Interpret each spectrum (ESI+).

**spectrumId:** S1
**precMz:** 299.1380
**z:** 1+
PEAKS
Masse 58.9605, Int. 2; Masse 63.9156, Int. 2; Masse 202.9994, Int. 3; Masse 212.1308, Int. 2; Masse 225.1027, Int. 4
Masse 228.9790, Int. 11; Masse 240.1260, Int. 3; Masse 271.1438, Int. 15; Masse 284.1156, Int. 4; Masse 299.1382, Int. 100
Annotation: Ion formula probably C17H19N2O3+. tR 297 s.
Annotated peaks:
  299.1382 = C17H19N2O3+ (precursor)
  284.1156 = C16H16N2O3+•
  271.1438 = C16H19N2O2+ (loss of CO)
  240.1260 = C15H16N2O+•
  225.1027 = C14H13N2O+ (loss of C3H6O2)
  212.1308 = C14H16N2+•

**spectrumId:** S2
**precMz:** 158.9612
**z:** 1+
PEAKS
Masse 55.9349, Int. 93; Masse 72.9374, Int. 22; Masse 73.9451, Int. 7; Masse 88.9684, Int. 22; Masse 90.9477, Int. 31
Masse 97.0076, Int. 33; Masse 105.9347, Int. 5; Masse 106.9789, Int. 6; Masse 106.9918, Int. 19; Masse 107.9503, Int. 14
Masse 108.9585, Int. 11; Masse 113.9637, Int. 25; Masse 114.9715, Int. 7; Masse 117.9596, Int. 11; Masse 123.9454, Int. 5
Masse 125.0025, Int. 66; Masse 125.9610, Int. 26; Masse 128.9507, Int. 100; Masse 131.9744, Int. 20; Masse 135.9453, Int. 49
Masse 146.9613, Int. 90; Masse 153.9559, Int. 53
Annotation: Reads as inorganic or metal-containing ion. tR 300 s.

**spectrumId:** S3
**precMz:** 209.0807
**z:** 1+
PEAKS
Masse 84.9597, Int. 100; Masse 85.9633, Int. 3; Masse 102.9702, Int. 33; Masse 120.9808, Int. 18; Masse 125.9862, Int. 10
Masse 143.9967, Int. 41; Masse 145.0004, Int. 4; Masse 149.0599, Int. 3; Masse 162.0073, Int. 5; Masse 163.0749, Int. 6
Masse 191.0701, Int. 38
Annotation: Ion formula C11H13O4+; adduct and structure open. This scan alone may not settle the call. Some main peaks are unassigned, so the spectrum may be mixed. tR 301 s.

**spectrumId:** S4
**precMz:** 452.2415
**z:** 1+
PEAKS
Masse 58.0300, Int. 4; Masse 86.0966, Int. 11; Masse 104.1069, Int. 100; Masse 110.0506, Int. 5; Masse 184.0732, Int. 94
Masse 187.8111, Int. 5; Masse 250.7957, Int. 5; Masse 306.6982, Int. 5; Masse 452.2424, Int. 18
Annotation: Likely formula C20H38NO8P ([M+H]+, ion C20H39NO8P+). Likely class: Glycerophospholipids. tR 304 s.
Annotated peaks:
  452.2424 = C20H39NO8P+ (precursor)
  184.0732 = C5H15NO4P+
  104.1069 = C5H14NO+
  86.0966 = C5H12N+

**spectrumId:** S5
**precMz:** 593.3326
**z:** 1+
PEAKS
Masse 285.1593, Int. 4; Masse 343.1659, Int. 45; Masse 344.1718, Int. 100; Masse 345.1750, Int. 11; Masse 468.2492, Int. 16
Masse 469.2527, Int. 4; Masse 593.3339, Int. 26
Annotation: Likely formula C33H44N4O6 ([M+H]+, ion C33H45N4O6+). Likely class: Tetrapyrroles and derivatives. tR 307 s.
Annotated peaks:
  593.3339 = C33H45N4O6+ (precursor)
  468.2492 = C26H34N3O5+ (loss of C7H11NO)
  344.1718 = C19H24N2O4+•
  343.1659 = C19H23N2O4+
Possible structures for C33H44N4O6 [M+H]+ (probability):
  CCC1=C(C)C(Cc2[nH]c(C=C3N=C(CC4NC(=O)C(C)C4CC)C(C)=C3CCC(=O)O)c(CCC(=O)O)c2C)NC1=O (in silico) (16%)
  not listed (84%)

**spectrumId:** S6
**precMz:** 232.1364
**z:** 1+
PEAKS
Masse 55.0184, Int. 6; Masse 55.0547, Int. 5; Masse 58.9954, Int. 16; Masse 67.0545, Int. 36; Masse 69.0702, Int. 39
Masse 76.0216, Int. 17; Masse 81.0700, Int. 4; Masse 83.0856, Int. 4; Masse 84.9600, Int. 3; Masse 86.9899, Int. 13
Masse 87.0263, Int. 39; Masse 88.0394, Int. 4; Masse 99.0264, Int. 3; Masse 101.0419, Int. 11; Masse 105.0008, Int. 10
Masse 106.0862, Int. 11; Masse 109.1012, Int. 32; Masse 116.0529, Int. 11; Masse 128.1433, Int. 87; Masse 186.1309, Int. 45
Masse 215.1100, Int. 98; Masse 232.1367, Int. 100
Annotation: [M+H]+ of C11H21NO2S, probably 2-heptyl-1,3-thiazolidine-4-carboxylic acid, CCCCCCCC1NC(C(=O)O)CS1. Likely class: Carboxylic acids and derivatives. tR 318 s.
Annotated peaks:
  232.1367 = C11H22NO2S+ (precursor)
  215.1100 = C11H19O2S+ (loss of NH3)
  186.1309 = C10H20NS+ (loss of CH2O2)
  128.1433 = C8H18N+ (loss of C3H4O2S)
  116.0529 = C5H10NS+ (loss of C6H12O2)
  109.1012 = C8H13+ (loss of C3H9NO2S)
  106.0862 = C4H12NO2+ (loss of C7H10S)
  105.0008 = C3H5O2S+ (loss of C8H17N)
  101.0419 = C5H9S+ (loss of C6H13NO2)
  87.0263 = C4H7S+ (loss of C7H15NO2)
  86.9899 = C3H3OS+ (loss of C8H19NO)
  83.0856 = C6H11+ (loss of C5H11NO2S)
  81.0700 = C6H9+ (loss of C5H13NO2S)
  76.0216 = C2H6NS+ (loss of C9H16O2)
  69.0702 = C5H9+ (loss of C6H13NO2S)
  67.0545 = C5H7+ (loss of C6H15NO2S)
  58.9954 = C2H3S+ (loss of C9H19NO2)
  55.0547 = C4H7+ (loss of C7H15NO2S)
  55.0184 = C3H3O+ (loss of C8H19NOS)
Possible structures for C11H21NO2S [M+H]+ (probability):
  2-heptyl-1,3-thiazolidine-4-carboxylic acid, CCCCCCCC1NC(C(=O)O)CS1 (71%)
  2-heptan-3-yl-1,3-thiazolidine-4-carboxylic acid, CCCCC(CC)C1NC(C(=O)O)CS1 (3%)
  not listed (26%)

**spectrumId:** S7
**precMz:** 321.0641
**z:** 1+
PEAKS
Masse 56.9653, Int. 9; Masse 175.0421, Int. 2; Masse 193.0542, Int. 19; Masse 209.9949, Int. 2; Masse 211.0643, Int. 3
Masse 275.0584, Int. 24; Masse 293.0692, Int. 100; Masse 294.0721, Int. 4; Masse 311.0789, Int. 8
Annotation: Likely calcium adduct ion: CaC14H17O6+. tR 319 s.

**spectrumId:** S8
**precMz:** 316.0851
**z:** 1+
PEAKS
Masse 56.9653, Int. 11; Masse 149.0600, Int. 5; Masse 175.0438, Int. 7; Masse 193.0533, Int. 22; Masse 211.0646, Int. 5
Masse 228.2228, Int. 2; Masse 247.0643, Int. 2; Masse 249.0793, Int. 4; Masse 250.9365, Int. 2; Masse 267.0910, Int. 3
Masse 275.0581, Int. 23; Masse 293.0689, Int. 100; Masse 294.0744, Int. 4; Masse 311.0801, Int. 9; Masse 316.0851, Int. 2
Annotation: Likely calcium adduct ion: CaC15H18NO4+. tR 319 s.

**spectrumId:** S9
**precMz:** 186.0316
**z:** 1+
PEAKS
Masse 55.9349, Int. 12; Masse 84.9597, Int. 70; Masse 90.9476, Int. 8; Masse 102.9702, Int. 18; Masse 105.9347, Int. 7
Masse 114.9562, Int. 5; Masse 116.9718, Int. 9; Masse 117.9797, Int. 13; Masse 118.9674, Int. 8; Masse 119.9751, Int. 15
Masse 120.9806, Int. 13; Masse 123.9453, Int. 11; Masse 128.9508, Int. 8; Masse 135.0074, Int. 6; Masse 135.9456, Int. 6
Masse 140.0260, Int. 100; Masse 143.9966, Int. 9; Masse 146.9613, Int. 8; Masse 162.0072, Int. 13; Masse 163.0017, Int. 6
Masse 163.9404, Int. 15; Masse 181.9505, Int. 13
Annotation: Reads as inorganic or metal-containing ion. tR 322 s.

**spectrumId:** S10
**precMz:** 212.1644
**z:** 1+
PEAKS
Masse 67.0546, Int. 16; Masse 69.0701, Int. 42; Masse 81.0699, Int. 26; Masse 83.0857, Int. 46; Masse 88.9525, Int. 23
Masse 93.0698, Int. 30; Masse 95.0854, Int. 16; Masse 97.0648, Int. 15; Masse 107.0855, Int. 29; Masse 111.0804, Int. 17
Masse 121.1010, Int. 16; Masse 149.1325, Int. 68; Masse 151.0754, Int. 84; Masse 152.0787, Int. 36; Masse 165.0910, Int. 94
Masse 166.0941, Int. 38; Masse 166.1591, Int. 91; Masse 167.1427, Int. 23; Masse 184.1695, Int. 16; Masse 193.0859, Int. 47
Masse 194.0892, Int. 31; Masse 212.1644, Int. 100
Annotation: Ion formula C12H22NO2+; adduct and structure open. tR 323 s.
Annotated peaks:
  212.1644 = C12H22NO2+ (precursor)
  184.1695 = C11H22NO+ (loss of CO)
  167.1427 = C11H19O+ (loss of CH3NO)
  166.1591 = C11H20N+ (loss of CH2O2)
  149.1325 = C11H17+ (loss of CH5NO2)
  121.1010 = C9H13+ (loss of C3H9NO2)
  111.0804 = C7H11O+ (loss of C5H11NO)
  107.0855 = C8H11+ (loss of C4H11NO2)
  97.0648 = C6H9O+ (loss of C6H13NO)
  95.0854 = C7H11+ (loss of C5H11NO2)
  93.0698 = C7H9+ (loss of C5H13NO2)
  83.0857 = C6H11+ (loss of C6H11NO2)
  81.0699 = C6H9+ (loss of C6H13NO2)
  69.0701 = C5H9+ (loss of C7H13NO2)
  67.0546 = C5H7+ (loss of C7H15NO2)

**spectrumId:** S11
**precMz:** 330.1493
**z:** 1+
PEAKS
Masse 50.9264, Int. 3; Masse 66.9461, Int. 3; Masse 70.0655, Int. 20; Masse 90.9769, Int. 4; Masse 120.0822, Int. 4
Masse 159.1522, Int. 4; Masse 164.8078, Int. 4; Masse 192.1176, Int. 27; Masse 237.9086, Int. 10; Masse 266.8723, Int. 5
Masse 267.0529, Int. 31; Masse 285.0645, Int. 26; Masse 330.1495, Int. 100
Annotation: Ion formula C19H21FNO3+; adduct and structure open. tR 324 s.

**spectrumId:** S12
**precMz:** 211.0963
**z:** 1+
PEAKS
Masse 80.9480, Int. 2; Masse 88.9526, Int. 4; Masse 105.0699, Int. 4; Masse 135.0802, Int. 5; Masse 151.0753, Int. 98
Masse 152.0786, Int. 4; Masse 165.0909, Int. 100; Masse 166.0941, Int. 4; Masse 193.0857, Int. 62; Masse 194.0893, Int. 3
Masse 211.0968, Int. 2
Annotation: Tentatively 3-(3,5-dimethoxyphenyl)propanoic acid, COc1cc(CCC(=O)O)cc(OC)c1 or a related isomer (C11H14O4, [M+H]+). Likely class: Phenylpropanoic acids. tR 325 s.
Annotated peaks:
  211.0968 = C11H15O4+ (precursor)
  193.0857 = C11H13O3+ (loss of H2O)
  165.0909 = C10H13O2+ (loss of CH2O2)
  151.0753 = C9H11O2+ (loss of C2H4O2)
  135.0802 = C9H11O+ (loss of C2H4O3)
  105.0699 = C8H9+ (loss of C3H6O4)
Possible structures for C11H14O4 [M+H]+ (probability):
  3-(3,5-dimethoxyphenyl)propanoic acid, COc1cc(CCC(=O)O)cc(OC)c1 (38%)
  not listed (62%)

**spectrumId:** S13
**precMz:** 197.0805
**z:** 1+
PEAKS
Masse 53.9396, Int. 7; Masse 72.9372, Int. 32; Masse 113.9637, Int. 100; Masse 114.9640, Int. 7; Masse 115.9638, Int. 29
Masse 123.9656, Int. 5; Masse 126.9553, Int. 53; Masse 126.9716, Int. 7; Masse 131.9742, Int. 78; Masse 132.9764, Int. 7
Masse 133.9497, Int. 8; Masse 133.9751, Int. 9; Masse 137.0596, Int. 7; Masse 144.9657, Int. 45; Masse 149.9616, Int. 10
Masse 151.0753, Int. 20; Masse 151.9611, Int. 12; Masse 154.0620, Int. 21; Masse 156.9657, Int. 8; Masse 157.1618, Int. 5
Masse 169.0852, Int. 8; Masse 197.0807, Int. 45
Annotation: Ion formula probably C10H13O4+. The call may need more than this one scan. Some main peaks are unassigned, so the spectrum may be mixed. tR 325 s.

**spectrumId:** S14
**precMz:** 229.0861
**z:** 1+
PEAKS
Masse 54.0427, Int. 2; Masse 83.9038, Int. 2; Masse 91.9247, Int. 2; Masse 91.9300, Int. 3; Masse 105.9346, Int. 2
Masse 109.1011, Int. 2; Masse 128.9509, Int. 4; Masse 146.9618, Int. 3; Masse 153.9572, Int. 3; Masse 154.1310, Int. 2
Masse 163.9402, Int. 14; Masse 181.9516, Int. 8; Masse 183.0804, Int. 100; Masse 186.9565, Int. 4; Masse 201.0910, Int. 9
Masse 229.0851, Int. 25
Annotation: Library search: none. Tentative formulas, best first: C14H13O3+, score 0.67. The first would be C14H12O3 as [M+H]+. If C14H13O3+: fragments: 201.0910 C13H13O2+, 183.0804 C13H11O+. Precursor loses CH2O2 to 183.0804. tR 328 s.

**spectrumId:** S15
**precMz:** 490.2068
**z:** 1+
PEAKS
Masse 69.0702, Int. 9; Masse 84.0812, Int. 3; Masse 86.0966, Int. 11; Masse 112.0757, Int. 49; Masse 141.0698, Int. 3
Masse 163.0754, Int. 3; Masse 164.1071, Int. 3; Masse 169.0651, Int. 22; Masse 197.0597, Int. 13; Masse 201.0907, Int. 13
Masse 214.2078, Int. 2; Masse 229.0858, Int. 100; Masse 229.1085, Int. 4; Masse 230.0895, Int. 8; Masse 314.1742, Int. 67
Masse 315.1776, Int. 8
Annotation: Likely formula C25H31NO9 ([M+H]+, ion C25H32NO9+). Likely class: Organooxygen compounds. tR 330 s.
Annotated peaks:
  314.1742 = C19H24NO3+ (loss of C6H8O6)
  229.0858 = C14H13O3+
  201.0907 = C13H13O2+
  197.0597 = C13H9O2+
  169.0651 = C12H9O+
  112.0757 = C6H10NO+
  86.0966 = C5H12N+
  69.0702 = C5H9+
Possible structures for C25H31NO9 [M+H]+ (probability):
  COc1cc(C=CC=CC=CC(=O)N2CCCCC2)ccc1OC1OC(C(=O)O)C(O)C(O)C1O (in silico) (15%)
  not listed (85%)

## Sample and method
Source: Homo sapiens
Mass spectrometer: Q Exactive
Method: Luna 1.6 um C18 Polar
Extract: 80% ethanol
Dose: dilution factor 1
Material: serum (NIST SRM 1950)
Dataset: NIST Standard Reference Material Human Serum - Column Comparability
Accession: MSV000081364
